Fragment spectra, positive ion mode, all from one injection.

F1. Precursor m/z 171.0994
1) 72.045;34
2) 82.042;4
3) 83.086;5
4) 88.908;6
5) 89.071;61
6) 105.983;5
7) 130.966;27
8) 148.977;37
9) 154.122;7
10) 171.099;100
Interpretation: No annotation. Eluted at 102 s.

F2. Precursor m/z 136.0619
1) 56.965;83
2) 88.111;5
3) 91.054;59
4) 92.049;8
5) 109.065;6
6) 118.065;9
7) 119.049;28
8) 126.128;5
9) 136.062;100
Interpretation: Ion formula probably C5H6N5+. Eluted at 37 s.

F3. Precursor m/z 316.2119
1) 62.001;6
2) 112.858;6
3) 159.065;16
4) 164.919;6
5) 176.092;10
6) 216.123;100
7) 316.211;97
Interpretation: [M+H]+ of C16H29NO5; best candidate, uncertain: COC(=O)CCC(=O)OCCN1C(C)(C)CC(O)CC1(C)C. (p = 0.62). Eluted at 80 s.
Fragment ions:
m/z 159.065 C7H11O4+ (loss of C9H19NO)
m/z 176.092 C7H14NO4+ (loss of C9H16O)
m/z 216.123 C10H18NO4+ (loss of C6H12O)
m/z 316.211 C16H30NO5+ (precursor)
Chance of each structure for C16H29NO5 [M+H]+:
COC(=O)CCC(=O)OCCN1C(C)(C)CC(O)CC1(C)C 62%
C=C(CC(=O)OC)OOCCN1C(C)(C)CC(O)CC1(C)C 6%
COC(=O)CCC(=O)OCCN1C(C)(C)CCC(O)C1(C)C 3%
other 29%

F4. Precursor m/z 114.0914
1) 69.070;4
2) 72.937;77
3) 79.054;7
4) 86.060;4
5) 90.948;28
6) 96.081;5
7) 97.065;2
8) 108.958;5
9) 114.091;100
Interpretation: Ion formula probably C6H12NO+. Much of the strong signal is not assigned to this ion. Eluted at 58 s.

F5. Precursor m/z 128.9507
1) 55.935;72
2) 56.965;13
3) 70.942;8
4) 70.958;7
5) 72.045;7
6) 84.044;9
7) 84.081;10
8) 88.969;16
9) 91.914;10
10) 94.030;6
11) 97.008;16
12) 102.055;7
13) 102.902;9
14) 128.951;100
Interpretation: Likely inorganic or metal-containing ion. (p = 0.80). Eluted at 49 s.

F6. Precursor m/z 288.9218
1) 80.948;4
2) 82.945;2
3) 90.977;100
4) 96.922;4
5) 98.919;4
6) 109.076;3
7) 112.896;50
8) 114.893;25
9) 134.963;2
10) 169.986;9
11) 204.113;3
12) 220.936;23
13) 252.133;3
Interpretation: Likely inorganic or metal-containing ion. (p = 0.80). Eluted at 14 s.

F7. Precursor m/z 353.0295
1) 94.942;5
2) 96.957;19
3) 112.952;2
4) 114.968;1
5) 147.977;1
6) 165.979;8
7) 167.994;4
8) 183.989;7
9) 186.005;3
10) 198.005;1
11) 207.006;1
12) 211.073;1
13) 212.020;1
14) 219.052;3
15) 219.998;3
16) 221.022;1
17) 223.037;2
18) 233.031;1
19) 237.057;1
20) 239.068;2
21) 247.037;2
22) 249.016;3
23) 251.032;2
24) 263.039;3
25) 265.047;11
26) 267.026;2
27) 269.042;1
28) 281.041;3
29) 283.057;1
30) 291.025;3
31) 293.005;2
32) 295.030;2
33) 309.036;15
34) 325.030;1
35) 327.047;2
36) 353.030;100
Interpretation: Probably not a sample metabolite as such: calcium adduct ion, CaC13H12N3O5Na+. (p = 0.70). Eluted at 22 s.

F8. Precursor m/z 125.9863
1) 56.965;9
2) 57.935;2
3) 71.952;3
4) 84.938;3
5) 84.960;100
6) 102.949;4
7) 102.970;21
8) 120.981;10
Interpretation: Likely inorganic or metal-containing ion. (p = 0.80). Eluted at 129 s.

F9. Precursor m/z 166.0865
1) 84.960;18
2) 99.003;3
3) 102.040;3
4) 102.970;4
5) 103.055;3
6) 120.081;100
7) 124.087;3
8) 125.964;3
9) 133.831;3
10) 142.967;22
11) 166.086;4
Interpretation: Likely formula C9H11NO2 ([M+H]+, ion C9H12NO2+). This scan alone may not settle the call. (p = 0.91). Eluted at 86 s.
Fragment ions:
m/z 120.081 C8H10N+ (loss of CH2O2)
m/z 166.086 C9H12NO2+ (precursor)

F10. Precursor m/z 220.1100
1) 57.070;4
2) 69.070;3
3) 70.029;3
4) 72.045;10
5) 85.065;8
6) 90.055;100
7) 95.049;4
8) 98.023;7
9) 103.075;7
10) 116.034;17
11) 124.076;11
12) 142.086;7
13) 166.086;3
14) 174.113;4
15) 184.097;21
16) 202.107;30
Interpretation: By mass alone: 103.075 C5H11O2+, 90.055 C3H8NO2+, 85.065 C5H9O+, 72.045 C3H6NO+. Eluted at 36 s.

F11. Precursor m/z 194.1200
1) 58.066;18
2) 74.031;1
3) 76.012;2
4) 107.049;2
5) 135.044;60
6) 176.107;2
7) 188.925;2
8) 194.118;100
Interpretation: Likely formula C11H15NO2 ([M+H]+, ion C11H16NO2+). (p = 0.90). Eluted at 68 s.
Fragment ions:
m/z 58.066 C3H8N+ (loss of C8H8O2)
m/z 135.044 C8H7O2+ (loss of C3H9N)
m/z 194.118 C11H16NO2+ (precursor)
Chance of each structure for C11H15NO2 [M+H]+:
Butyl 4-aminobenzoate, CCCCOC(=O)c1ccc(N)cc1 30%
pentyl pyridine-4-carboxylate, CCCCCOC(=O)c1ccncc1 7%
other 63%

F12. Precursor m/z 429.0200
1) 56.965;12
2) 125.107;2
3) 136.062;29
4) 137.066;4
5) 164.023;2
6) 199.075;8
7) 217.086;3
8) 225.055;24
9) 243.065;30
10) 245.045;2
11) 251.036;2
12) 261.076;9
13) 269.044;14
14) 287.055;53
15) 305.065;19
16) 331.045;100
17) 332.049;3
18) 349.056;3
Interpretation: Candidate ion formulas, none certain: C10H15N4O11P2+ 0.30. By mass alone: 136.062 C5H6N5+. Commonly read as 136.062 (protonated adenine), though other structures fit. Eluted at 24 s.

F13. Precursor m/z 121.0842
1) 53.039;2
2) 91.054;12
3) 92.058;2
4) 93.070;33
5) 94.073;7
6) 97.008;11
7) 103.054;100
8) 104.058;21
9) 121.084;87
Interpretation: The ion is C8H10N+. The selected precursor is its M+1 isotope peak. (p = 0.98). Eluted at 39 s.

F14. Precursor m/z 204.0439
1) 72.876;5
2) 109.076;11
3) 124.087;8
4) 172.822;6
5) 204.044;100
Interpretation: The ion is C6H10N3O3S+. This scan alone may not settle the call. (p = 0.92). Eluted at 144 s.
Fragment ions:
m/z 109.076 C6H9N2+ (loss of HNO3S)
m/z 124.087 C6H10N3+ (loss of SO3)
m/z 204.044 C6H10N3O3S+ (precursor)
Chance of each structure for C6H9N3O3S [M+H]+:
(4-amino-2-methylpyrimidin-5-yl)methanesulfonic acid, Cc1ncc(CS(=O)(=O)O)c(N)n1 7%
O=S(=O)(O)CCNc1ncccn1 (in silico) 4%
2,4,5-triaminobenzenesulfonic acid, Nc1cc(N)c(S(=O)(=O)O)cc1N 3%
other 86%

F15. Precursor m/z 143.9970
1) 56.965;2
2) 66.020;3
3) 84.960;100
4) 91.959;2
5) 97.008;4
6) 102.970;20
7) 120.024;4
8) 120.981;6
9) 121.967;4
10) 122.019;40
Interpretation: Likely inorganic or metal-containing ion. This scan alone may not settle the call. (p = 0.78). Eluted at 136 s.

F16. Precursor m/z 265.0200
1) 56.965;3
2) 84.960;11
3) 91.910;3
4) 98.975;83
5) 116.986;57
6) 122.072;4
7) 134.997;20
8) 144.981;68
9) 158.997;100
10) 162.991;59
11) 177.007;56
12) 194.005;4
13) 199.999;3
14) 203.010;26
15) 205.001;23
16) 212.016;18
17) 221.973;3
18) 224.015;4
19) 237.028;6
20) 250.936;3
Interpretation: Probably not a sample metabolite as such: calcium adduct ion, CaC5H14O8Na+. (p = 0.74). Eluted at 22 s.

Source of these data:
Sample origin: Mus musculus
Instrument: Q Exactive
Sample metadata: latitude and longitude as deposited: 40.10 N, 107.25 W; setting: normal light:dark cycle; material: blood plasma; strain: C57BL/6N; treatment: vehicle (borate-buffered saline); time: day 64; method: C18 reverse phase, positive mode, Q Exactive; social defeat: yes
Project: ONR Primary - plasma
Repository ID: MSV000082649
